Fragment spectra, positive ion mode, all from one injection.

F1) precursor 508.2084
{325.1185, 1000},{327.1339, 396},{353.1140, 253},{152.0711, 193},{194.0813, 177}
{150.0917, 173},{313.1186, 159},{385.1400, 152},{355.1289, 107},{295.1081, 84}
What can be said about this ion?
Best ion formula, uncertain: C27H30N3O7+. RT = 7.2 min.
Peaks: 150.0917 C9H12NO+ | 152.0711 C8H10NO2+ | 194.0813 C10H12NO3+ | 295.1081 C17H15N2O3+ | 313.1186 C17H17N2O4+ | 325.1185 C18H17N2O4+ | 327.1339 C18H19N2O4+ | 353.1140 C19H17N2O5+ | 355.1289 C19H19N2O5+ | 385.1400 C20H21N2O6+

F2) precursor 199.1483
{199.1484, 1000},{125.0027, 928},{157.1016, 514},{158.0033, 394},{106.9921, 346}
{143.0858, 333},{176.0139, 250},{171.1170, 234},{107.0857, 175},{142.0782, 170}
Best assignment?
Composition C15H19+; not identified further. RT = 7.3 min.
Peaks: 107.0857 C8H11+ (loss of C7H8) | 142.0782 C11H10+• | 143.0858 C11H11+ (loss of C4H8) | 157.1016 C12H13+ (loss of C3H6) | 171.1170 C13H15+ (loss of C2H4) | 199.1484 precursor

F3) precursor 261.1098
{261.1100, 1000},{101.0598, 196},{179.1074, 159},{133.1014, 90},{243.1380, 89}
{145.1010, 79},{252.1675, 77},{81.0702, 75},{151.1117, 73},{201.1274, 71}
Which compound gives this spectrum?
Likely formula C13H18O4 ([M+Na]+, ion C13H18NaO4+). A better scan would help confirm this. RT = 7.4 min.
Peaks: 81.0702 C6H9+ | 101.0598 C5H9O2+ | 133.1014 C10H13+ | 145.1010 C11H13+ | 151.1117 C10H15O+ | 179.1074 C11H15O2+ (loss of C2H3NaO2) | 261.1100 precursor

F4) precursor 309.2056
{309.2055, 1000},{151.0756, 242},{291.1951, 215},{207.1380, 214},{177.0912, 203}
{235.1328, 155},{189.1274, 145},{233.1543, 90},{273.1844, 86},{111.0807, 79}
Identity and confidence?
Best ion formula, uncertain: C18H29O4+. A better scan would help confirm this. RT = 7.5 min.
Peaks: 111.0807 C7H11O+ | 151.0756 C9H11O2+ | 177.0912 C11H13O2+ | 189.1274 C13H17O+ | 207.1380 C13H19O2+ | 233.1543 C15H21O2+ (loss of C3H8O2) | 235.1328 C14H19O3+ (loss of C4H10O) | 273.1844 C18H25O2+ (loss of 2 H2O) | 291.1951 C18H27O3+ (loss of H2O) | 309.2055 precursor

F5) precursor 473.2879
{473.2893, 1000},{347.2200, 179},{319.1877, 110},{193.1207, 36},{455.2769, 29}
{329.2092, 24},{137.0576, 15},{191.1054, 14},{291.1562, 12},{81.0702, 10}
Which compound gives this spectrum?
Best ion formula, uncertain: C26H42NaO6+. RT = 7.6 min.
Peaks: 81.0702 C6H9+ | 137.0576 C6H10NaO2+ | 191.1054 C10H16NaO2+ | 193.1207 C10H18NaO2+ | 291.1562 C15H24NaO4+ | 319.1877 C17H28NaO4+ | 329.2092 C19H30NaO3+ | 347.2200 C19H32NaO4+ | 455.2769 C26H40NaO5+ (loss of H2O) | 473.2893 precursor

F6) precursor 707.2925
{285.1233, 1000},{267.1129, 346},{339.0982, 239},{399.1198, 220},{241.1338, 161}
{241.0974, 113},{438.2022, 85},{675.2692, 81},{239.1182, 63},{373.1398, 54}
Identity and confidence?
Best ion formula, uncertain: C36H43N4O11+. RT = 7.6 min.
Peaks: 239.1182 C15H15N2O+ | 241.0974 C14H13N2O2+ | 241.1338 C15H17N2O+ | 267.1129 C16H15N2O2+ | 285.1233 C16H17N2O3+ | 339.0982 C18H15N2O5+ | 373.1398 C19H21N2O6+ | 399.1198 C20H19N2O7+ | 438.2022 C24H28N3O5+ | 675.2692 C35H39N4O10+ (loss of CH4O)

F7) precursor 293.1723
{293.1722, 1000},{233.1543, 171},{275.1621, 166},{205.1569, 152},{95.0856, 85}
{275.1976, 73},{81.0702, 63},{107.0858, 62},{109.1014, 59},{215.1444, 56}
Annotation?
Likely formula C15H26O4 ([M+Na]+, ion C15H26NaO4+). A better scan would help confirm this. RT = 7.6 min.
Peaks: 81.0702 C6H9+ | 95.0856 C7H11+ | 107.0858 C8H11+ | 109.1014 C8H13+ | 205.1569 C12H22NaO+ (loss of C3H4O3) | 233.1543 C15H21O2+ (loss of H5NaO2) | 275.1621 C15H24NaO3+ (loss of H2O) | 293.1722 precursor

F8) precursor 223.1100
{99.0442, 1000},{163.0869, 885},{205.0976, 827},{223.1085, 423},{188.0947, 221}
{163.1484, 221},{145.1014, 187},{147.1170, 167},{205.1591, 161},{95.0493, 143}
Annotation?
Likely formula C11H14N2O3 ([M+H]+, ion C11H15N2O3+). RT = 7.7 min.
Peaks: 95.0493 C6H7O+ | 99.0442 C5H7O2+ | 163.0869 C9H11N2O+ (loss of C2H4O2) | 188.0947 C11H12N2O+• | 205.0976 C11H13N2O2+ (loss of H2O) | 223.1085 precursor

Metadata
Species: Pseudo-nitzschia galaxiae
Acquired on: Q-Exactive
Extract: filtered (DOM)
Material: culture dissolved organic matter
Study: Pseudonitzschia Metabolomes
